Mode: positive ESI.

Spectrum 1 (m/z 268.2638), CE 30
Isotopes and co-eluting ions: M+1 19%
{81.070, 3} <C6H9+ (loss of C11H25NO)>
{83.086, 3} <C6H11+ (loss of C11H23NO)>
{95.086, 3} <C7H11+ (loss of C10H23NO)>
{183.092, 3}
{184.095, 6}
{211.123, 21}
{238.253, 13} <C16H32N+ (loss of CH2O)>
{250.253, 10} <C17H32N+ (loss of H2O)>
{253.169, 3}
{268.264, 100} <C17H34NO+ (precursor)>
What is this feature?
The ion is C17H34NO+. Retention 1.0 min.

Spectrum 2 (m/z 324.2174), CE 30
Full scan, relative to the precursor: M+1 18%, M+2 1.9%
{149.023, 100} <C8H5O3+ (loss of C10H25NO)>
{205.086, 14}
{215.434, 10}
Identity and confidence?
Likely formula C18H26O4 ([M+NH4]+, ion C18H30NO4+). Retention 1.0 min.
Chance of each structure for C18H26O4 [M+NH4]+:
  0.18 1-O-butyl 2-O-hexyl benzene-1,2-dicarboxylate, CCCCCCOC(=O)c1ccccc1C(=O)OCCCC
  0.82 not listed

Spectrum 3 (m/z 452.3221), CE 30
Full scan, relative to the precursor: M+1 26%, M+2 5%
{89.060, 84} <C4H9O2+>
{107.070, 19} <C4H11O3+>
{145.123, 76} <C8H17O2+ (*CCOCCOCCCC)>
{155.070, 84} <C8H11O3+>
{157.086, 18} <C8H13O3+>
{163.133, 100} <C8H19O3+ (*OCCOCCOCCCC)>
{217.107, 35} <C10H17O5+>
{255.159, 29}
{273.171, 19}
{317.196, 57}
Best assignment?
[M+NH4]+ of C22H42O8, probably Bis[2-(2-butoxyethoxy)ethyl] hexandioate, CCCCOCCOCCOC(=O)CCCCC(=O)OCCOCCOCCCC. Retention 1.0 min.
Chance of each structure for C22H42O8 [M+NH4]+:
  0.70 Bis[2-(2-butoxyethoxy)ethyl] hexandioate, CCCCOCCOCCOC(=O)CCCCC(=O)OCCOCCOCCCC
  0.03 bis[2-(2-butoxyethoxy)ethyl] 2-propylpropanedioate, CCCCOCCOCCOC(=O)C(CCC)C(=O)OCCOCCOCCCC
  0.27 not listed

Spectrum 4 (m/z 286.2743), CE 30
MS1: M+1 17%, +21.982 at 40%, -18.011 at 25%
{238.253, 12} <C16H32N+ (loss of CH4O2)>
{250.253, 8} <C17H32N+ (loss of 2 H2O)>
{268.264, 100} <C17H34NO+ (loss of H2O)>
Which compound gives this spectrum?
Likely formula C17H35NO2 ([M+H]+, ion C17H36NO2+). Likely class: Organooxygen compounds. Retention 1.0 min.

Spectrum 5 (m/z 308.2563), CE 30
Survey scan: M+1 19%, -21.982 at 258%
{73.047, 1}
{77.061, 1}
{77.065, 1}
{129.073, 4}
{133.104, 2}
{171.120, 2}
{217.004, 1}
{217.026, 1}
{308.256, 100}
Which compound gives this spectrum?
The ion is C17H35NNaO2+. Another ion of the same compound would help confirm this. Retention 1.0 min.

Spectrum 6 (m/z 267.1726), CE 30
{98.984, 100} <H4O4P+ (loss of C12H24)>
{155.047, 12} <C4H12O4P+ (loss of C8H16)>
{166.065, 14}
{183.092, 55}
Identity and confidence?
[M+H]+ of C12H27O4P, probably Tributyl phosphate, CCCCOP(=O)(OCCCC)OCCCC. Likely class: Organic phosphoric acids and derivatives. The spectrum may be mixed. Retention 1.1 min.
Chance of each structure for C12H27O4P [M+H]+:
  0.86 Tributyl phosphate, CCCCOP(=O)(OCCCC)OCCCC
  0.09 Triisobutyl phosphate, CC(C)COP(=O)(OCC(C)C)OCC(C)C
  0.05 not listed

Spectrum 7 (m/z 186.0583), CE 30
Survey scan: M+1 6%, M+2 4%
{84.960, 1}
{93.057, 1} <C6H7N+•>
{106.065, 6} <C7H8N+ (loss of CH4O2S)>
{168.048, 2} <C8H10NOS+ (loss of H2O)>
{186.058, 100} <C8H12NO2S+ (precursor)>
What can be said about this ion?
Ion formula probably C8H12NO2S+. Retention 1.1 min.

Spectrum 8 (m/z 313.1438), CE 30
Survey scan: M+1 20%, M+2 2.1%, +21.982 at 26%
{91.054, 100} <C7H7+>
{149.024, 45} <C8H5O3+ (loss of C11H16O)>
Identity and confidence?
[M+H]+ of C19H20O4: Benzyl butyl phthalate, CCCCOC(=O)c1ccccc1C(=O)OCc1ccccc1, or an isomer much like it. Retention 1.1 min.
Chance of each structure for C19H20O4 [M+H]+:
  0.97 Benzyl butyl phthalate, CCCCOC(=O)c1ccccc1C(=O)OCc1ccccc1
  0.03 not listed

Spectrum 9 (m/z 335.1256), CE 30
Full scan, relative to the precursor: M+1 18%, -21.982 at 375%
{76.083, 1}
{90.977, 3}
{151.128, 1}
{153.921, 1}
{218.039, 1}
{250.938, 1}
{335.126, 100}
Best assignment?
The ion is C19H20NaO4+. Another ion of the same compound would help confirm this. Retention 1.1 min.

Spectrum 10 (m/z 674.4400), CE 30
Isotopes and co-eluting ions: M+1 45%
{86.097, 8} <C5H12N+>
{184.074, 100} <C5H15NO4P+>
{674.440, 10} <C35H65NO9P+ (precursor)>
Best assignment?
Ion formula probably C35H65NO9P+. Likely class: Glycerophospholipids. Retention 1.2 min.

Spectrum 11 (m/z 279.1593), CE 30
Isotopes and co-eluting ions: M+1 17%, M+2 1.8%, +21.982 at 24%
{149.024, 100} <C8H5O3+ (loss of C8H18O)>
What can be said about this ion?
[M+H]+ of C16H22O4; a weak lead is Dibutyl phthalate, CCCCOC(=O)c1ccccc1C(=O)OCCCC or something close to it. Likely class: Benzene and substituted derivatives. Retention 1.2 min.
Chance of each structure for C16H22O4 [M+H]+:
  0.48 Dibutyl phthalate, CCCCOC(=O)c1ccccc1C(=O)OCCCC
  0.07 Diisobutyl phthalate, CC(C)COC(=O)c1ccccc1C(=O)OCC(C)C
  0.05 Octyl hydrogen phthalate, CCCCCCCCOC(=O)c1ccccc1C(=O)O
  0.40 not listed

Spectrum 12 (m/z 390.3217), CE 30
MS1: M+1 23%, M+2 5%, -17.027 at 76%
{81.070, 7} <C6H9+>
{83.086, 10} <C6H11+>
{85.101, 8} <C6H13+>
{95.086, 10} <C7H11+>
{97.101, 14} <C7H13+>
{109.101, 6} <C8H13+>
{113.096, 12} <C7H13O+>
{263.237, 6} <C18H31O+ (loss of C3H13NO4)>
{299.258, 35} <C18H35O3+ (loss of C3H9NO2)>
{355.285, 100} <C21H39O4+ (loss of H2O + NH3)>
Identity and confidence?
Probably MG 18:1;O, C21H40O5, as [M+NH4]+. Retention 1.3 min.

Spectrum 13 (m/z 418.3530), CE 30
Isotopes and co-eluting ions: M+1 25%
{83.086, 18} <C6H11+>
{90.977, 23}
{281.243, 18}
{289.839, 22}
{299.259, 20} <C18H35O3+ (loss of C5H13NO2)>
{317.994, 19}
{355.285, 100} <C21H39O4+ (loss of C2H9NO)>
Best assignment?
Ion formula probably C23H48NO5+. Retention 1.3 min.
Chance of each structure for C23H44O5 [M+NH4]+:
  0.22 diethyl 8-hydroxy-2,2,14,14-tetramethylpentadecanedioate, CCOC(=O)C(C)(C)CCCCCC(O)CCCCCC(C)(C)C(=O)OCC
  0.78 not listed

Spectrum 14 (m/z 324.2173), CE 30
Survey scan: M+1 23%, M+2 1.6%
{149.024, 100} <C8H5O3+ (loss of C10H25NO)>
{205.086, 16}
{218.345, 5}
Which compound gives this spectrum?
The ion is C18H30NO4+. Likely class: Benzene and substituted derivatives. Retention 1.3 min.

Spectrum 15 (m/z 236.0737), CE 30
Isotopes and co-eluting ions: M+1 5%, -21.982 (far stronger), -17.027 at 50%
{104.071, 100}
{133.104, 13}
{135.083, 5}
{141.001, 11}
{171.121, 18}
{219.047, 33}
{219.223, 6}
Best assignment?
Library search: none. Candidate ion formulas, none certain: C6H15NNaO7+, score 0.11. Precursor loses NH3 to 219.047. By mass alone: 104.071 C4H10NO2+. Retention 1.3 min.

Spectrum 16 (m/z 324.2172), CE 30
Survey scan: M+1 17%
{149.024, 100} <C8H5O3+ (loss of C10H25NO)>
{205.087, 19}
Best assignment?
Likely formula C18H26O4 ([M+NH4]+, ion C18H30NO4+). Likely class: Benzene and substituted derivatives. Retention 1.3 min.
Chance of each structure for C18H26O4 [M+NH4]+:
  0.18 1-O-butyl 2-O-hexyl benzene-1,2-dicarboxylate, CCCCCCOC(=O)c1ccccc1C(=O)OCCCC
  0.82 not listed

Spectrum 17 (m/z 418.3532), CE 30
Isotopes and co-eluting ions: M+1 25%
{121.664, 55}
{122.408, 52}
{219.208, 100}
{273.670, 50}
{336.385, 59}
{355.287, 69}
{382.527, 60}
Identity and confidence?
Ion formula probably C23H48NO5+. This scan alone may not settle the call. Much of the strong signal is not assigned to this ion. Retention 1.4 min.

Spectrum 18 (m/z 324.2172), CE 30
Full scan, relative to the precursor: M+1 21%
{149.024, 100} <C8H5O3+ (loss of C10H25NO)>
{205.087, 16}
{304.217, 6}
What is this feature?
Likely formula C18H26O4 ([M+NH4]+, ion C18H30NO4+). Likely class: Benzene and substituted derivatives. Retention 1.5 min.
Chance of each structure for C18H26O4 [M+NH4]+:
  0.13 1-O-butyl 2-O-hexyl benzene-1,2-dicarboxylate, CCCCCCOC(=O)c1ccccc1C(=O)OCCCC
  0.87 not listed

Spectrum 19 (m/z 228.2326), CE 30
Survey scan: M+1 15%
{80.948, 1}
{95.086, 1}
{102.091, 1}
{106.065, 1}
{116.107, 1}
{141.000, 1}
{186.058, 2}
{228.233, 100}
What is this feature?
Likely formula C14H29NO ([M+H]+, ion C14H30NO+). Retention 1.5 min.

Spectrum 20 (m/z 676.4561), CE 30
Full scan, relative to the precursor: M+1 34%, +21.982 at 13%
{86.097, 8} <C5H12N+>
{184.074, 100} <C5H15NO4P+>
{676.456, 8} <C35H67NO9P+ (precursor)>
Which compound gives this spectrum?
Ion formula probably C35H67NO9P+. Retention 1.5 min.

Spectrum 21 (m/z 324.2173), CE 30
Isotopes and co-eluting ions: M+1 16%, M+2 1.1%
{149.024, 100} <C8H5O3+ (loss of C10H25NO)>
{156.040, 4}
{169.047, 11}
{205.087, 13}
{218.014, 10}
Annotation?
Likely formula C18H26O4 ([M+NH4]+, ion C18H30NO4+). Likely class: Benzene and substituted derivatives. Retention 1.6 min.
Chance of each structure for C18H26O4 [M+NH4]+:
  0.12 1-O-butyl 2-O-hexyl benzene-1,2-dicarboxylate, CCCCCCOC(=O)c1ccccc1C(=O)OCCCC
  0.88 not listed

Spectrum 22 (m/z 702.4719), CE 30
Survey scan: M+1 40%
{86.097, 8} <C5H12N+>
{125.000, 4} <C2H6O4P+>
{184.074, 100} <C5H15NO4P+>
{702.473, 9} <C37H69NO9P+ (precursor)>
Best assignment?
Ion formula probably C37H69NO9P+. Retention 1.6 min.

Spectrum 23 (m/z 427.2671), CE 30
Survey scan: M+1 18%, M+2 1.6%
{96.018, 23}
{97.026, 28} <C3H6NaO2+>
{113.021, 15} <C3H6NaO3+>
{156.039, 88}
{169.047, 100} <C6H10NaO4+>
{211.094, 7} <C9H16NaO4+>
{281.172, 10} <C14H26NaO4+ (loss of C7H14O3)>
{295.189, 12} <C15H28NaO4+ (loss of C6H12O3)>
{325.199, 26} <C16H30NaO5+ (loss of C5H10O2)>
{339.213, 14}
Which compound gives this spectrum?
Ion formula probably C21H40NaO7+. This scan alone may not settle the call. Retention 1.6 min.

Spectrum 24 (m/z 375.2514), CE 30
{93.070, 24} <C7H9+>
{95.086, 16} <C7H11+>
{105.070, 24} <C8H9+>
{107.086, 16} <C8H11+>
{119.086, 29} <C9H11+>
{121.101, 32} <C9H13+>
{133.101, 19} <C10H13+>
{145.101, 25} <C11H13+>
{157.101, 17} <C12H13+>
{375.251, 100} <C21H36NaO4+ (precursor)>
Best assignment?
Likely formula C21H36O4 ([M+Na]+, ion C21H36NaO4+). The spectrum may be mixed. Retention 1.7 min.

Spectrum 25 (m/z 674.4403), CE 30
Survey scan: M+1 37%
{86.097, 7} <C5H12N+>
{184.074, 100} <C5H15NO4P+>
{674.440, 9} <C35H65NO9P+ (precursor)>
What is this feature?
Ion formula probably C35H65NO9P+. Likely class: Glycerophospholipids. Retention 1.8 min.

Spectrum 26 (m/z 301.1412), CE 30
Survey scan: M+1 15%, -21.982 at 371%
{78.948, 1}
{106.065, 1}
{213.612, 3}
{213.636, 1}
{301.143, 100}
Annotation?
The ion is C16H22NaO4+. This scan alone may not settle the call. Retention 1.8 min.

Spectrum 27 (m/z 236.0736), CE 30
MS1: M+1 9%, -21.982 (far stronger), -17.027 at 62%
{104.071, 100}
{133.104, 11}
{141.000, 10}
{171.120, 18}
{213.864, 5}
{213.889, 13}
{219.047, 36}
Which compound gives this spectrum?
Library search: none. Formula: undetermined. Precursor loses NH3 to 219.047. By mass alone: 104.071 C4H10NO2+. Retention 1.8 min.

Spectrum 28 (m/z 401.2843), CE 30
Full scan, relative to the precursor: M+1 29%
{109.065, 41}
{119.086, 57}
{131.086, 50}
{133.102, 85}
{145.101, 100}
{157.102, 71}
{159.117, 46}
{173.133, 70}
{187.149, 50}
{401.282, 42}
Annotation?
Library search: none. Candidate ion formulas, none certain: C29H37O+, score 0.88. If C29H37O+: main product ions: 187.149 C14H19+, 173.133 C13H17+, 159.117 C12H15+, 157.102 C12H13+, 145.101 C11H13+, 133.102 C10H13+, 131.086 C10H11+, 119.086 C9H11+, 109.065 C7H9O+. Retention 1.8 min.

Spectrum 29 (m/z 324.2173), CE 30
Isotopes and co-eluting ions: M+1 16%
{149.024, 100} <C8H5O3+ (loss of C10H25NO)>
{205.087, 19}
{218.326, 7}
What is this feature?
The ion is C18H30NO4+. Likely class: Benzene and substituted derivatives. Retention 1.9 min.

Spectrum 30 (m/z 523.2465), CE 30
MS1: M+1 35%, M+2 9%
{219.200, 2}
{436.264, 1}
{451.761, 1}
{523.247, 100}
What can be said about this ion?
The ion is C29H40KO6+. Another ion of the same compound would help confirm this. Retention 1.9 min.

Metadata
Organism: Arabidopsis thaliana
Instrument: Thermo Q Exactive HF hybrid Orbitrap
This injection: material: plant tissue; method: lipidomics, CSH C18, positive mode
Title: Arabidopsis Nit1 knockout metabolomics
